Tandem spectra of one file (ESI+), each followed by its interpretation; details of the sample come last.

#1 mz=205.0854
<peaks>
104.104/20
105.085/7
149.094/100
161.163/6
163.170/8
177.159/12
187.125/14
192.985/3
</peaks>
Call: Ion formula probably C12H13O3+. A better scan would help confirm this. Some main peaks are unassigned, so the spectrum may be mixed. RT 9.9 min.

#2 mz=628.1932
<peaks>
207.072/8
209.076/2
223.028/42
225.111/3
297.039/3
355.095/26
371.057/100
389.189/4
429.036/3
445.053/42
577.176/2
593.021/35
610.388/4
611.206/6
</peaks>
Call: Reads as siloxane background ion. A better scan would help confirm this. Estimated probability 0.93. RT 10.1 min.

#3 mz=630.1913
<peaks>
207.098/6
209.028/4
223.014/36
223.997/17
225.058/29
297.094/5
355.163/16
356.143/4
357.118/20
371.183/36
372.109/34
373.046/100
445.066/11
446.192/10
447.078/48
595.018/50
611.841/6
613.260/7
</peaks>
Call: Ion formula probably C29H37BrN5O6+. A better scan would help confirm this. Estimated probability 0.66. RT 10.1 min.
Assigned peaks: 207.098 C7H15N2O5+ | 209.028 C6H14BrN2O+ | 297.094 C14H22BrN2+ | 372.109 C19H23BrN3+ | 445.066 C22H22BrO5+ | 446.192 C22H33BrN5+ | 447.078 C22H24BrO5+

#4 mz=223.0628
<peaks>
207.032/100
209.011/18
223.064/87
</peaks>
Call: Ion formula probably C11H12ClN2O+. Estimated probability 0.64. RT 10.1 min.
Assigned peaks: 207.032 C10H8ClN2O+ loss of CH4 | 223.064 C11H12ClN2O+ (precursor)

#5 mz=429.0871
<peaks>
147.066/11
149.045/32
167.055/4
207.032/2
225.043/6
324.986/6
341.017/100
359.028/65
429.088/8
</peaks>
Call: Reads as siloxane background ion. Estimated probability 0.95. RT 10.2 min.

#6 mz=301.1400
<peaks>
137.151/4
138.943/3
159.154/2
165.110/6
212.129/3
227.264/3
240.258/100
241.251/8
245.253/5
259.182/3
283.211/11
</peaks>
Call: The ion is C16H22NaO4+. This ion alone may not settle the call. RT 10.4 min.

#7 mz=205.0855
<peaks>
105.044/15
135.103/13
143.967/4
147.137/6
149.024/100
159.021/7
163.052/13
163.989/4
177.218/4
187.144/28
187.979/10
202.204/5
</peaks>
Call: Ion formula probably C12H13O3+. Estimated probability 0.71. RT 10.4 min.
Assigned peaks: 149.024 C8H5O3+ loss of C4H8

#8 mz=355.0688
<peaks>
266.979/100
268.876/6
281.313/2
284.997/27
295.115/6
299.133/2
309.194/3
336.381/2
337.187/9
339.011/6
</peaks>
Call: Reads as siloxane background ion. A better scan would help confirm this. Estimated probability 0.93. RT 10.5 min.

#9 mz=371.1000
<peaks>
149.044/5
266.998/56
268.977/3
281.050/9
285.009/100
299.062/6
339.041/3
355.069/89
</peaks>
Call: Reads as siloxane background ion. A better scan would help confirm this. Estimated probability 0.93. RT 10.5 min.

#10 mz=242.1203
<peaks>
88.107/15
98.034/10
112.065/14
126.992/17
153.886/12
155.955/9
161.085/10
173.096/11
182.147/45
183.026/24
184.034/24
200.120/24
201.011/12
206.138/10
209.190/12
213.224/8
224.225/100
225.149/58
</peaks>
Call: Ion formula probably C12H20NO2S+. A better scan would help confirm this. Some main peaks are unassigned, so the spectrum may be mixed. RT 10.8 min.

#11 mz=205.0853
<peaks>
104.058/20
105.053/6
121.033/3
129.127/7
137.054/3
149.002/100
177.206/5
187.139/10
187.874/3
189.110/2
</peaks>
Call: Ion formula probably C12H13O3+. A better scan would help confirm this. Some main peaks are unassigned, so the spectrum may be mixed. RT 10.9 min.

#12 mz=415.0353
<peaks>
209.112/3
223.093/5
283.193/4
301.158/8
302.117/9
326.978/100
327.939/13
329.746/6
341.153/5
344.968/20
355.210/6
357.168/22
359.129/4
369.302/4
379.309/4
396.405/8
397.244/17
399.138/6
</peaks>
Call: Reads as inorganic or metal-containing ion. A better scan would help confirm this. Estimated probability 0.78. RT 11.0 min.

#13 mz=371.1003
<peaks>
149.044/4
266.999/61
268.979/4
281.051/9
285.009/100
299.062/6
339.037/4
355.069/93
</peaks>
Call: Reads as siloxane background ion. A better scan would help confirm this. Estimated probability 0.93. RT 11.1 min.

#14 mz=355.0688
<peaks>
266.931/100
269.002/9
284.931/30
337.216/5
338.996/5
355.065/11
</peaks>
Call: Reads as inorganic or metal-containing ion. Estimated probability 0.80. RT 11.1 min.

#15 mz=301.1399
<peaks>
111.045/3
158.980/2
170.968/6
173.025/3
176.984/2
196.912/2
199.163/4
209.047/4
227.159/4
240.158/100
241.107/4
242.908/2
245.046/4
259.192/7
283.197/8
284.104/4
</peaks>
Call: Ion formula probably C16H22NaO4+. A better scan would help confirm this. RT 11.2 min.

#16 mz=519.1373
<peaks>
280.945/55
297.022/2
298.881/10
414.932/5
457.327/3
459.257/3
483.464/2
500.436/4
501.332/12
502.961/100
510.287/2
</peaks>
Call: Reads as siloxane background ion. A better scan would help confirm this. Estimated probability 0.93. RT 11.2 min.

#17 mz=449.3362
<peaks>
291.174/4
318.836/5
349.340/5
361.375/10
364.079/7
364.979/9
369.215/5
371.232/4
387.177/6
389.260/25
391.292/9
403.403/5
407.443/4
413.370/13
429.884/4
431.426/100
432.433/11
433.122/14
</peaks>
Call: Ion formula probably C26H45N2O4+. A better scan would help confirm this. Some main peaks are unassigned, so the spectrum may be mixed. RT 11.3 min.

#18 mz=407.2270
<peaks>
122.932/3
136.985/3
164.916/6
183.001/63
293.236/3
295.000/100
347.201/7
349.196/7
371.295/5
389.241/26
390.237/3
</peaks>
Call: Ion formula probably C20H39O4S2+. A better scan would help confirm this. Some main peaks are unassigned, so the spectrum may be mixed. RT 11.4 min.

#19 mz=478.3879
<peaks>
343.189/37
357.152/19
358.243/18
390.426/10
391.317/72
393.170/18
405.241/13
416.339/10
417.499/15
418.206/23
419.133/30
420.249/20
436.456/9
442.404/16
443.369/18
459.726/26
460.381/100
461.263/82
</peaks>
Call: Ion formula probably C29H52NO4+. Some main peaks are unassigned, so the spectrum may be mixed. RT 11.5 min.

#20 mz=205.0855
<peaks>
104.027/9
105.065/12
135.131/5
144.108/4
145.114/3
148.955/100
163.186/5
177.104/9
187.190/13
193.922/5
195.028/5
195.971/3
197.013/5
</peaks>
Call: The ion is C12H13O3+. A better scan would help confirm this. Some main peaks are unassigned, so the spectrum may be mixed. RT 11.7 min.

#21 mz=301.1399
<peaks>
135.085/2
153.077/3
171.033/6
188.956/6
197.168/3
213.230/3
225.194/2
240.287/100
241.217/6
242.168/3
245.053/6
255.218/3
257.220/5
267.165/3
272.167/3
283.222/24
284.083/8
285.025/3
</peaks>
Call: Ion formula probably C16H22NaO4+. A better scan would help confirm this. RT 11.7 min.

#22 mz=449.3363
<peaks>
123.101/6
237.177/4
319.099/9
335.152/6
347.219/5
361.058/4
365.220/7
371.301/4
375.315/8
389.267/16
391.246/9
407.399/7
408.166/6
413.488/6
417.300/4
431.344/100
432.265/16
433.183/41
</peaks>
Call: Ion formula probably C26H45N2O4+. A better scan would help confirm this. Some main peaks are unassigned, so the spectrum may be mixed. RT 11.7 min.

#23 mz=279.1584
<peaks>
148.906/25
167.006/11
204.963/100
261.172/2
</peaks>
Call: The ion is C16H23O4+. A better scan would help confirm this. Some main peaks are unassigned, so the spectrum may be mixed. RT 11.7 min.

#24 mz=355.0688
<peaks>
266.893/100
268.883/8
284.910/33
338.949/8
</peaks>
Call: Reads as siloxane background ion. A better scan would help confirm this. Estimated probability 0.93. RT 11.8 min.

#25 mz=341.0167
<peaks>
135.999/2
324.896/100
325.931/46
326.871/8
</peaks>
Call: Reads as inorganic or metal-containing ion. A better scan would help confirm this. Estimated probability 0.75. RT 11.9 min.

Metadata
Mass spectrometer: LTQ Velos ETD
Sample: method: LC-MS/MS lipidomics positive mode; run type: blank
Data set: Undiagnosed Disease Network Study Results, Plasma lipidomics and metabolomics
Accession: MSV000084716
